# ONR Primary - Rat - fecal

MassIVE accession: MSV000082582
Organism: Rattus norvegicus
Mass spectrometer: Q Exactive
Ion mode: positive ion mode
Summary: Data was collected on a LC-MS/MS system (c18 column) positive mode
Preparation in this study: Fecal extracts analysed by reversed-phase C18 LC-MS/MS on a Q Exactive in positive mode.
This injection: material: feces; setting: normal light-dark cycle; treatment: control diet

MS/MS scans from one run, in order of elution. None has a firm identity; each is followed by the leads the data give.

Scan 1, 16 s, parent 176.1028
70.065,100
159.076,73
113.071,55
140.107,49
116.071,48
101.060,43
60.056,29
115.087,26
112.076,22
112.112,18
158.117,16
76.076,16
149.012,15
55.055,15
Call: [M+H]+ of C6H13N3O3, probably Citrulline, NC(=O)NCCCC(N)C(=O)O. Estimated probability 0.88.
Annotated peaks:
m/z 159.076 C6H11N2O3+
m/z 116.071 C5H10NO2+
m/z 115.087 C5H11N2O+
m/z 113.071 C5H9N2O+
m/z 101.060 C5H9O2+
m/z 76.076 C3H10NO+
m/z 70.065 C4H8N+
m/z 55.055 C4H7+
Chance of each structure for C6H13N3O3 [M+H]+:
Citrulline, NC(=O)NCCCC(N)C(=O)O (0.88)
other (0.12)

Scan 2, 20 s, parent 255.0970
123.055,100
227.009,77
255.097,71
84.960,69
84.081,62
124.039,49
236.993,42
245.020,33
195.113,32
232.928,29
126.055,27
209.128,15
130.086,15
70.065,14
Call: Best ion formula, uncertain: C11H15N2O5+.

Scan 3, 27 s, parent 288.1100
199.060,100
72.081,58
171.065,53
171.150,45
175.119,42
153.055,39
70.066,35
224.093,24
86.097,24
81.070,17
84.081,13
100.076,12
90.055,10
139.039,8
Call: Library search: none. No formula scored well. Losses from the precursor: CH2O2 + H2O to 224.093. Fragments with one fitting formula: 171.150 C9H19N2O+, 153.055 C8H9O3+, 139.039 C7H7O3+, 100.076 C5H10NO+, 90.055 C3H8NO2+, 86.097 C5H12N+, 84.081 C5H10N+, 81.070 C6H9+, 72.081 C4H10N+, 70.066 C4H8N+.

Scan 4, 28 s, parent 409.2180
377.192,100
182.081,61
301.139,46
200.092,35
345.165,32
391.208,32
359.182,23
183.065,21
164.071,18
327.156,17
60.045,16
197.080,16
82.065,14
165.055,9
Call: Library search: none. Candidate ion formulas, none certain: C17H33N2O9+, score 0.80. The first would be C17H32N2O9 as [M+H]+. If C17H33N2O9+: main product ions: 391.208 C17H31N2O8+, 377.192 C16H29N2O8+, 359.182 C16H27N2O7+, 345.165 C15H25N2O7+, 327.156 C15H23N2O6+, 200.092 C9H14NO4+, 197.080 C10H13O4+, 183.065 C9H11O4+, 182.081 C9H12NO3+, 165.055 C9H9O3+, 164.071 C9H10NO2+, 82.065 C5H8N+, 60.045 C2H6NO+. Losses from the precursor: H2O to 391.208, CH4O to 377.192.

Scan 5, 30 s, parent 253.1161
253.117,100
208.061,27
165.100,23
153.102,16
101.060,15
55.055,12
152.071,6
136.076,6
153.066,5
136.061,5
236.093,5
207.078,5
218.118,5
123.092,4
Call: Composition C10H18N2NaO4+; not identified further. Class: Carboxylic acids and derivatives. This ion alone may not settle the call. Estimated probability 0.98.
Annotated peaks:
m/z 253.117 C10H18N2NaO4+ precursor
m/z 165.100 C7H14N2NaO+
m/z 153.102 C8H13N2O+
m/z 153.066 C7H9N2O2+
m/z 152.071 C8H10NO2+
m/z 136.076 C8H10NO+
m/z 136.061 C4H10NO4+
m/z 123.092 C7H11N2+
m/z 101.060 C5H9O2+
m/z 55.055 C4H7+

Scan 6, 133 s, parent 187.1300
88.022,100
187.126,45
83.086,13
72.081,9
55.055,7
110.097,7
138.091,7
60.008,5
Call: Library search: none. No formula scored well. Fragments with one fitting formula: 110.097 C7H12N+.

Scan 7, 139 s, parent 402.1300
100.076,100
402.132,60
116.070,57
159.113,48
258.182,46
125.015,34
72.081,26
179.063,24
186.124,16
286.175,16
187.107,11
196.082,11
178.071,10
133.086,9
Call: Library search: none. No formula scored well. Fragments with one fitting formula: 159.113 C7H15N2O2+, 133.086 C6H13O3+, 116.070 C5H10NO2+, 100.076 C5H10NO+, 72.081 C4H10N+.

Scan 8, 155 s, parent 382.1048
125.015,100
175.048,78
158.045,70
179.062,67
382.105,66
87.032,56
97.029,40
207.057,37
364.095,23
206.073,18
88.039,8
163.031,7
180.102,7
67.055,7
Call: Best ion formula, uncertain: C18H21ClNO6+. Estimated probability 0.53.
Annotated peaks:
m/z 382.105 C18H21ClNO6+ precursor
m/z 364.095 C18H19ClNO5+
m/z 207.057 C12H12ClO+
m/z 206.073 C12H13ClN+
m/z 180.102 C10H14NO2+
m/z 179.062 C11H12Cl+
m/z 163.031 C10H8Cl+
m/z 158.045 C6H8NO4+
m/z 125.015 C7H6Cl+
m/z 97.029 C5H5O2+
m/z 88.039 C3H6NO2+
m/z 67.055 C5H7+

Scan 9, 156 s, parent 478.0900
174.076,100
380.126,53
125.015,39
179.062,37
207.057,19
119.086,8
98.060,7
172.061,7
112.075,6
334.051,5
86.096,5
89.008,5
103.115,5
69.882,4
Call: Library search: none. No formula scored well. Fragments with one fitting formula: 174.076 C7H12NO4+, 119.086 C9H11+, 112.075 C6H10NO+, 98.060 C5H8NO+.

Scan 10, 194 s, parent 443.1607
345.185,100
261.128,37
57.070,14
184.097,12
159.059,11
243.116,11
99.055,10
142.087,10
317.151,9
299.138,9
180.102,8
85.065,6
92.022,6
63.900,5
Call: Likely formula C16H31N2O8PS ([M+H]+, ion C16H32N2O8PS+). Estimated probability 0.88.
Annotated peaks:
m/z 345.185 C16H29N2O4S+
m/z 317.151 C15H26O5P+
m/z 243.116 C11H19N2O2S+
m/z 184.097 C9H14NO3+
m/z 180.102 C10H14NO2+
m/z 159.059 C6H11N2OS+
m/z 142.087 C7H12NO2+
m/z 99.055 C4H7N2O+
m/z 85.065 C5H9O+
m/z 57.070 C4H9+
Chance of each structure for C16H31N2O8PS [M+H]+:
CCCCC(=O)SCCNC(=O)CCNC(=O)C(O)C(C)(C)COP(=O)(O)O (in silico) (0.13)
CC(C)CC(=O)SCCNC(=O)CCNC(=O)C(O)C(C)(C)COP(=O)(O)O (in silico) (0.06)
other (0.81)

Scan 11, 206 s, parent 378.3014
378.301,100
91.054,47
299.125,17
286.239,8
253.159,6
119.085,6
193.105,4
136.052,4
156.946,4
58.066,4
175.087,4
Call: Best ion formula, uncertain: C23H40NO3+. A better scan would help confirm this. Estimated probability 0.65.
Annotated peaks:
m/z 378.301 C23H40NO3+ precursor
m/z 286.239 C16H32NO3+
m/z 119.085 C9H11+
m/z 91.054 C7H7+
m/z 58.066 C3H8N+

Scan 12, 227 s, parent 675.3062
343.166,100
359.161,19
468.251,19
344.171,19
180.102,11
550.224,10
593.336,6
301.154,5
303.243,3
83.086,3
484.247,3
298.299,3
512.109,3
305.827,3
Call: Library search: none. Candidate ion formulas, none certain: C41H43N2O7+, score 0.19.

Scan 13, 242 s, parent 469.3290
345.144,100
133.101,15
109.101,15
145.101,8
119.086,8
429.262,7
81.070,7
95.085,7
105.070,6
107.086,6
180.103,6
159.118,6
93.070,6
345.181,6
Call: Best ion formula, uncertain: C30H45O4+. Some main peaks are unassigned, so the spectrum may be mixed.

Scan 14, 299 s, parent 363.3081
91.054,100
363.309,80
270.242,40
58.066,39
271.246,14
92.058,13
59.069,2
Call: Composition C23H40NO2+; not identified further. The selected precursor is its M+1 isotope peak. Estimated probability 0.96.

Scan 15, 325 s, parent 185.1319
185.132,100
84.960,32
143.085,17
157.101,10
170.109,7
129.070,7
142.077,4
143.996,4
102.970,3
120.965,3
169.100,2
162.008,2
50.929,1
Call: Composition C14H17+; not identified further. Estimated probability 1.00.
Annotated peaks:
m/z 185.132 C14H17+ precursor
m/z 170.109 C13H14+•
m/z 169.100 C13H13+
m/z 157.101 C12H13+
m/z 143.085 C11H11+
m/z 142.077 C11H10+•
m/z 129.070 C10H9+

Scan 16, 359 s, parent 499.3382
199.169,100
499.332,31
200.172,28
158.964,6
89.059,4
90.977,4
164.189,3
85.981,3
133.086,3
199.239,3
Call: Best ion formula, uncertain: C29H48NaO5+. This ion alone may not settle the call. Estimated probability 0.52.
Annotated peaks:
m/z 199.169 C12H23O2+

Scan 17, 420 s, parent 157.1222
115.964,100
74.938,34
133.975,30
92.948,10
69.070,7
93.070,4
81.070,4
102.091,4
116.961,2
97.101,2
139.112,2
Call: Best ion formula, uncertain: C9H17O2+. This ion alone may not settle the call. Some main peaks are unassigned, so the spectrum may be mixed.
